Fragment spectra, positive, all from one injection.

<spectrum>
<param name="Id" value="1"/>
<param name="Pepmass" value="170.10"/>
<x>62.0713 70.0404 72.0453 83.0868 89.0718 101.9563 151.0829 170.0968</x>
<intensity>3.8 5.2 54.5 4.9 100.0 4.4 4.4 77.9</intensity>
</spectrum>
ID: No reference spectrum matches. No formula scored well. Eluted at 30.4 min.

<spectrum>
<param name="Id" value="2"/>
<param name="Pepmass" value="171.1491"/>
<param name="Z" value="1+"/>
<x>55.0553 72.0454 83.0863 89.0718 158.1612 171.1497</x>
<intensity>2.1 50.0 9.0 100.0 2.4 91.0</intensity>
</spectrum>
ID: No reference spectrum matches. No formula scored well. Low-mass fragments fit 89.0718 C3H9N2O+, 83.0863 C6H11+, 72.0454 C3H6NO+. Eluted at 30.5 min.

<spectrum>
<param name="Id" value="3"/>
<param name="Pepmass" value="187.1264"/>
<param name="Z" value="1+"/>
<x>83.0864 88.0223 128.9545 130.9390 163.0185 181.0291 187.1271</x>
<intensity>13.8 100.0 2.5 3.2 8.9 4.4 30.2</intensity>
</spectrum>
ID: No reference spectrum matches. No formula scored well. Low-mass fragments fit 83.0864 C6H11+. Eluted at 30.5 min.

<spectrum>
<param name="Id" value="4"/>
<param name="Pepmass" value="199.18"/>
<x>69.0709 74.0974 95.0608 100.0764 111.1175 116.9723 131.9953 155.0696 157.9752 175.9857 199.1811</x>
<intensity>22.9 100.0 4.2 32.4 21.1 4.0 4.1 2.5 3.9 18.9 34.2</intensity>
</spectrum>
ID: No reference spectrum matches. No formula scored well. Low-mass fragments fit 111.1175 C8H15+, 100.0764 C5H10NO+, 74.0974 C4H12N+, 69.0709 C5H9+. Eluted at 30.6 min.

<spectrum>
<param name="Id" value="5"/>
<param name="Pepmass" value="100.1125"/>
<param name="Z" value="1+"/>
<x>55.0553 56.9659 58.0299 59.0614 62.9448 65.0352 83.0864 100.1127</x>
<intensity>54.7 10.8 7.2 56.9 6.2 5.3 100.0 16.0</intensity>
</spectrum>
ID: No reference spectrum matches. No formula scored well. Low-mass fragments fit 83.0864 C6H11+, 55.0553 C4H7+. Eluted at 30.6 min.

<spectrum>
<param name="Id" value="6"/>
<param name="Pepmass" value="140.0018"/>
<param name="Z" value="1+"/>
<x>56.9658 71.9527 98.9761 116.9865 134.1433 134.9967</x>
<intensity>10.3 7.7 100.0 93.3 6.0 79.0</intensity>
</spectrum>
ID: Likely inorganic or metal-containing ion. Eluted at 30.6 min.

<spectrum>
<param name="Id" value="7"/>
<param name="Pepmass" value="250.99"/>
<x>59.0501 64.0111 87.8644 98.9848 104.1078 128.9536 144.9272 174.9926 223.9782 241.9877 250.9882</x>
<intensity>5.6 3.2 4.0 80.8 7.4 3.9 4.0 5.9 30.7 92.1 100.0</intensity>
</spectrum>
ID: Likely inorganic or metal-containing ion. Eluted at 30.7 min.

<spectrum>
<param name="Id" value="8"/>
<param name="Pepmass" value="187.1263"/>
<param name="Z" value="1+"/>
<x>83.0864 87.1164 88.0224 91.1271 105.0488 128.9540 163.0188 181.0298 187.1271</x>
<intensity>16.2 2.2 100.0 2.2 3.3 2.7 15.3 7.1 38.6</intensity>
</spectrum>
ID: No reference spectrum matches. No formula scored well. Low-mass fragments fit 83.0864 C6H11+. Eluted at 30.7 min.

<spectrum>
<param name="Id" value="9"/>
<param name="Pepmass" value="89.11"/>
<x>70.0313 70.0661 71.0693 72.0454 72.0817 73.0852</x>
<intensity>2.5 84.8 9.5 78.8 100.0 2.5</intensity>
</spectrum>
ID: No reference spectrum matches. No formula scored well. Low-mass fragments fit 72.0817 C4H10N+. Eluted at 30.7 min.

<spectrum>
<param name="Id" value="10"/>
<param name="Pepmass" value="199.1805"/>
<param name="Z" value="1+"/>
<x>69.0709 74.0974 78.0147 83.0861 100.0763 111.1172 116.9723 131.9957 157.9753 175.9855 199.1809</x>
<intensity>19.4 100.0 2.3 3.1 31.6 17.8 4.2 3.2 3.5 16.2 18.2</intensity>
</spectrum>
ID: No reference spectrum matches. No formula scored well. Low-mass fragments fit 111.1172 C8H15+, 100.0763 C5H10NO+, 74.0974 C4H12N+, 69.0709 C5H9+. Eluted at 30.8 min.

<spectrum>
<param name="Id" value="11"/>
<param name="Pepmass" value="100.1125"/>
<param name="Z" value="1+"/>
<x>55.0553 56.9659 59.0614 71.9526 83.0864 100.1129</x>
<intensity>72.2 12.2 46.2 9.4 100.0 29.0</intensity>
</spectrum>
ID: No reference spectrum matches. No formula scored well. Low-mass fragments fit 83.0864 C6H11+, 55.0553 C4H7+. Eluted at 30.8 min.

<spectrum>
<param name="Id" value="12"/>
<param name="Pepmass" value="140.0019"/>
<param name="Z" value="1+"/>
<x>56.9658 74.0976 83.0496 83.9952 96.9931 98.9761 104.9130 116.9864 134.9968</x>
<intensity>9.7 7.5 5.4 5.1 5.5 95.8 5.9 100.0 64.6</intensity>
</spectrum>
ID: Likely inorganic or metal-containing ion. Eluted at 30.8 min.

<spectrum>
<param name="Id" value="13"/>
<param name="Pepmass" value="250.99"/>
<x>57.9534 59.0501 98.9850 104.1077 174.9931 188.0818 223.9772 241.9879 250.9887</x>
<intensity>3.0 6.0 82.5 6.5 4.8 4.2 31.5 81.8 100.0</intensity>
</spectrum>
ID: Likely inorganic or metal-containing ion. Eluted at 30.9 min.

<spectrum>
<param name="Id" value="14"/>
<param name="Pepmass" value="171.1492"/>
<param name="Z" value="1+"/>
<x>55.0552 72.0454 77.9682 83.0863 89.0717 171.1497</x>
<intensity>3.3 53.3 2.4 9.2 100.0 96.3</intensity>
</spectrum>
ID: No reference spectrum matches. No formula scored well. Low-mass fragments fit 89.0717 C3H9N2O+, 83.0863 C6H11+, 72.0454 C3H6NO+. Eluted at 30.9 min.

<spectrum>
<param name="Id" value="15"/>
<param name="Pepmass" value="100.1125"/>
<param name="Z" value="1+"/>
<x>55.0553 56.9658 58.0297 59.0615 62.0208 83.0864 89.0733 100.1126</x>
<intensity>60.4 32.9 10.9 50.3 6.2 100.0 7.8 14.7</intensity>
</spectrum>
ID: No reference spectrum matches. No formula scored well. Low-mass fragments fit 83.0864 C6H11+, 55.0553 C4H7+. Eluted at 31.0 min.

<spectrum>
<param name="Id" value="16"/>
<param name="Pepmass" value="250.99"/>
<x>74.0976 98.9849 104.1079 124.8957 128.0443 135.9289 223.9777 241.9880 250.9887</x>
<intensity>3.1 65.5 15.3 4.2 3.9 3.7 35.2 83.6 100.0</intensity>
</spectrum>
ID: Likely inorganic or metal-containing ion. Eluted at 31.0 min.

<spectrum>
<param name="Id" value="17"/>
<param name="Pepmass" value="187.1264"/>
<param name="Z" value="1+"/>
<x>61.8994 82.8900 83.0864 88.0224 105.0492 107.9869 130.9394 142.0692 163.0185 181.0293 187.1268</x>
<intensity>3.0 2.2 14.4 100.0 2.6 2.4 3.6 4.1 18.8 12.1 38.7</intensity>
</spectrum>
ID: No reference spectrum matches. No formula scored well. Low-mass fragments fit 83.0864 C6H11+. Eluted at 31.0 min.

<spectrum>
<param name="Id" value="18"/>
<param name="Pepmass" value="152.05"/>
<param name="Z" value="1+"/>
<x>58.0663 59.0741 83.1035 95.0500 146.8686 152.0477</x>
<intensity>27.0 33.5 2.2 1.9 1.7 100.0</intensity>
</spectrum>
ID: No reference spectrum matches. No formula scored well. Low-mass fragments fit 58.0663 C3H8N+. Eluted at 31.0 min.

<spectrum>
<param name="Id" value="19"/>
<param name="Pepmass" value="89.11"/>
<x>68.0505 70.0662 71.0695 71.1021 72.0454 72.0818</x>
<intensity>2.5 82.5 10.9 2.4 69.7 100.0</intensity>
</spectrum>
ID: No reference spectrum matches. No formula scored well. Low-mass fragments fit 72.0818 C4H10N+. Eluted at 31.1 min.

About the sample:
Sample origin: Sphingomonas_sp
Acquired on: Q Exactive
Study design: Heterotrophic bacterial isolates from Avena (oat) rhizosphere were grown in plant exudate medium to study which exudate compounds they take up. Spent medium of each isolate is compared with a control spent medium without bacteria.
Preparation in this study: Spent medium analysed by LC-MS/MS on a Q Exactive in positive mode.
Sample metadata: method: Q Exactive, positive mode, LC-MS/MS; treatment: bacterial isolate incubation in plant exudates; material: spent medium; strain: URHD0057
Dataset: Avena isolates exudates uptake
